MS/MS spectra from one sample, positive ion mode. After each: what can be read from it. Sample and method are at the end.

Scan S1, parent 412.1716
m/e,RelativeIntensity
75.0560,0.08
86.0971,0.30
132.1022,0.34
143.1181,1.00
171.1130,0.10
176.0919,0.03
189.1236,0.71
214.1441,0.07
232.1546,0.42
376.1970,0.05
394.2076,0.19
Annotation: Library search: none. Formula candidates: C18H26N3O8+ 0.60. Top candidate: [M+H]+ of C18H25N3O8. Small ions: 143.1181 C7H15N2O+, 132.1022 C6H14NO2+, 86.0971 C5H12N+, 75.0560 C2H7N2O+. Often a marker: 86.0971 (leucine or isoleucine immonium); isomers are possible. RT 45 s.

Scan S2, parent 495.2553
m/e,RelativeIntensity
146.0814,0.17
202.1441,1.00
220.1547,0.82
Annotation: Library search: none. Formula candidates: C21H39N2O11+ 0.61. Small ions: 146.0814 C6H12NO3+. RT 46 s.

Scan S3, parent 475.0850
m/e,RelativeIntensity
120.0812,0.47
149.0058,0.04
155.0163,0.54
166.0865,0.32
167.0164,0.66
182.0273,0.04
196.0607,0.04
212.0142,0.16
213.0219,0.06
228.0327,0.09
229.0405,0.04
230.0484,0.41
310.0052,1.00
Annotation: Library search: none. Formula candidates: C18H23N2O9S2+ 0.56. Top candidate: [M+H]+ of C18H22N2O9S2. Small ions: 120.0812 C8H10N+. Often a marker: 120.0812 (phenylalanine immonium); isomers are possible. RT 47 s.

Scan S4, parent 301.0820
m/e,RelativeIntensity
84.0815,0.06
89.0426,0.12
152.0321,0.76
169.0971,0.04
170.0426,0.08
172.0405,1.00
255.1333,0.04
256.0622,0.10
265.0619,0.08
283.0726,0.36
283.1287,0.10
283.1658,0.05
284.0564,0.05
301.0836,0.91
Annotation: [M+Na]+ of C10H18N2O5S; best candidate, uncertain: gamma-Glutamylmethionine, CSCCC(NC(=O)CCC(N)C(=O)O)C(=O)O. RT 48 s.
Chance of each structure for C10H18N2O5S [M+Na]+: gamma-Glutamylmethionine, CSCCC(NC(=O)CCC(N)C(=O)O)C(=O)O, p=0.61; none of these, p=0.39

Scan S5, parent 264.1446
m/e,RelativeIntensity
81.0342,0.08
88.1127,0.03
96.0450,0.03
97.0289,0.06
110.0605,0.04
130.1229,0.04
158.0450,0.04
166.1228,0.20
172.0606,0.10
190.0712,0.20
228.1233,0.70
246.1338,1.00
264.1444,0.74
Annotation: Tentatively 3,4,5,6-tetrahydroxy-N-(3-methylbutyl)oxane-2-carboxamide, CC(C)CCNC(=O)C1OC(O)C(O)C(O)C1O or a related isomer (C11H21NO6, [M+H]+). Class: Organooxygen compounds. RT 49 s.
Chance of each structure for C11H21NO6 [M+H]+: 3,4,5,6-tetrahydroxy-N-(3-methylbutyl)oxane-2-carboxamide, CC(C)CCNC(=O)C1OC(O)C(O)C(O)C1O, p=0.58; 3,4,5,6-tetrahydroxy-N-pentyloxane-2-carboxamide, CCCCCNC(=O)C1OC(O)C(O)C(O)C1O, p=0.15; none of these, p=0.27

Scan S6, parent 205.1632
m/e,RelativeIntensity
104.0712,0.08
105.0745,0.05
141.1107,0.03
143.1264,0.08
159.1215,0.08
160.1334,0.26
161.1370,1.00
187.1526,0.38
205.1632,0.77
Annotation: Composition C10H22NO3+; not identified further. What was isolated is the M+1 isotope of that ion. RT 51 s.

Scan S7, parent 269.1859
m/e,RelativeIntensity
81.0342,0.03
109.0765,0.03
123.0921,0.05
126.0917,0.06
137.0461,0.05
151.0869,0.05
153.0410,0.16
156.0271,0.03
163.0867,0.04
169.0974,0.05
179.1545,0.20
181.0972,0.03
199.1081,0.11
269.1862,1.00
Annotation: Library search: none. No formula scored well. Small ions: 151.0869 C8H11N2O+, 126.0917 C7H12NO+, 123.0921 C7H11N2+, 109.0765 C6H9N2+, 81.0342 C5H5O+. RT 52 s.

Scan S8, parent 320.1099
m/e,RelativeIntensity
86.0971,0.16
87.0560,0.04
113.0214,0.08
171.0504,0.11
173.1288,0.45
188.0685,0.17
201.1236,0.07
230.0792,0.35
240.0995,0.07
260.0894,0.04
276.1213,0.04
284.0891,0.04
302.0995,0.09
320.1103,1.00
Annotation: Composition C14H19NNaO6+; not identified further. RT 52 s.

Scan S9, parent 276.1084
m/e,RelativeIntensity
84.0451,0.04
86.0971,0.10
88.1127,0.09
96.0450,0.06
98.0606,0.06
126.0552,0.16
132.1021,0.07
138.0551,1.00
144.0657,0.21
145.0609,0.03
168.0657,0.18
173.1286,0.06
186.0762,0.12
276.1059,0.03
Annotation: [M+H-H2O]+ of C11H19NO8, probably N-Acetylmuramic Acid, CC(=O)NC1C(O)OC(CO)C(O)C1OC(C)C(=O)O. Class: Organooxygen compounds. RT 53 s.
Chance of each structure: N-Acetylmuramic Acid, CC(=O)NC1C(O)OC(CO)C(O)C1OC(C)C(=O)O as [M+H-H2O]+, p=0.76; CC(O)=NC1C2OCC(O2)C(O)C1OC(C)C(=O)O as [M+H]+, p=0.13; none of these, p=0.11

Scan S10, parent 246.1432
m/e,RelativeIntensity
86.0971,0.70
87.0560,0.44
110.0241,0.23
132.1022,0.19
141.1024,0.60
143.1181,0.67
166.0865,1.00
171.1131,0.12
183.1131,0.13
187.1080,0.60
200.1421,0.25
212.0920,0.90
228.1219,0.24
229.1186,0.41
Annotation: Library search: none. No formula scored well. Small ions: 143.1181 C7H15N2O+, 132.1022 C6H14NO2+, 86.0971 C5H12N+. Often a marker: 86.0971 (leucine or isoleucine immonium); isomers are possible. RT 54 s.

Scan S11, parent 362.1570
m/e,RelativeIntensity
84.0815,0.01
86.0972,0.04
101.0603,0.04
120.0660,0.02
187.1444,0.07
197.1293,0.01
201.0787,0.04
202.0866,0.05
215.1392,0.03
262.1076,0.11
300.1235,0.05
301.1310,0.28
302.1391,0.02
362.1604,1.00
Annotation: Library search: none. No formula scored well. Small ions: 120.0660 C4H10NO3+, 101.0603 C5H9O2+, 86.0972 C5H12N+. RT 54 s.

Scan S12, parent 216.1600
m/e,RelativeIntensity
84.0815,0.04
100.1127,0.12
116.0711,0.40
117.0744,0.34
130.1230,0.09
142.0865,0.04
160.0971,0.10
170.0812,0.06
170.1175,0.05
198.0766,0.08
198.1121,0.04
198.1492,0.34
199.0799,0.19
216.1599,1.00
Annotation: Ion formula probably C11H22NO3+. RT 54 s.

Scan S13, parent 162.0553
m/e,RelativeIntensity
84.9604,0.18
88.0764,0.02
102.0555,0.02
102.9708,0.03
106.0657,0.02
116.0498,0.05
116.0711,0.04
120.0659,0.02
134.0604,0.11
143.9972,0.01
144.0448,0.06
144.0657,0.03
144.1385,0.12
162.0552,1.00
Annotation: C9H8NO2+; most likely C9H7NO2 as [M+H]+. No structure assigned. RT 55 s.

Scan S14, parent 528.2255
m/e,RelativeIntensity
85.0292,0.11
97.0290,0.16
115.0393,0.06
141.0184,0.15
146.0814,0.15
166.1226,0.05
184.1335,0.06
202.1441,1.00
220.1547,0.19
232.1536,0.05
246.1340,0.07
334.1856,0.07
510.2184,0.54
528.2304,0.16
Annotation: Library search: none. Formula candidates: C25H38NO9S+ 0.28. Small ions: 146.0814 C6H12NO3+, 115.0393 C5H7O3+, 97.0290 C5H5O2+, 85.0292 C4H5O2+. RT 55 s.

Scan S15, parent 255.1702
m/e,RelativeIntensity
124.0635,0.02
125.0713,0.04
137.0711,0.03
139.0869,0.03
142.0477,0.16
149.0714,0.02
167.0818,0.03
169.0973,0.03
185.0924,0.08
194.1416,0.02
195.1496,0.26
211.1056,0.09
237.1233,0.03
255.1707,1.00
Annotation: Composition C13H23N2O3+; not identified further. This scan alone may not settle the call. RT 55 s.

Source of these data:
Sample origin: Mus musculus
Acquired on: Q Exactive
Study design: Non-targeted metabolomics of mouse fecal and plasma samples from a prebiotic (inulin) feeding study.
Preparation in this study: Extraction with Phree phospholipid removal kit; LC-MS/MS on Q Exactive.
Treatment: inulin prebiotic
Material: feces
Extract: Phree phospholipid removal kit
Title: Plasma and Fecal Samples
